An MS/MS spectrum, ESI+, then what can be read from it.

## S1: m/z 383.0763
Very strong: 312.040 [C11H16Cl2NO5+ (C3H5NO lost)], 383.077 [precursor]. Strong: 70.065 [C4H8N+], 86.097 [C5H12N+], 314.038, 365.067 [C14H19Cl2N2O5+ (H2O lost)]. Medium: 127.087 [C6H11N2O+], 157.060 [C6H9N2O3+], 175.070, 203.067 [C7H11N2O5+], 244.166, 276.018 [C11H12Cl2NO3+], 294.030 [C11H14Cl2NO4+ (C3H7NO2 lost)], 367.062.
Assignment: [M+H]+ of C14H20Cl2N2O6; best candidate, uncertain: Bactobolin, CC(N)C(=O)NC1C2C(=C(O)CC(O)C2O)C(=O)OC1(C)C(Cl)Cl. Observed at 1.1 min.
Ranked candidates for C14H20Cl2N2O6 [M+H]+: Bactobolin, CC(N)C(=O)NC1C2C(=C(O)CC(O)C2O)C(=O)OC1(C)C(Cl)Cl (0.64); something else (0.36)

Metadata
Organism: Burkholderia thailandensis
Instrument: impact II
Preparation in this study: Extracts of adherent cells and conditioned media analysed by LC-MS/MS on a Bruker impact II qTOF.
Study design: Murine airway epithelial LA-4 cells and RAW264.7 macrophages were exposed to Burkholderia thailandensis at two multiplicities of infection and sampled at several times after exposure. Cell extracts and conditioned media were profiled by LC-MS/MS, alongside bacterial monocultures and unexposed cells.
This injection: material: bacterial culture extract; strain: E264
Dataset: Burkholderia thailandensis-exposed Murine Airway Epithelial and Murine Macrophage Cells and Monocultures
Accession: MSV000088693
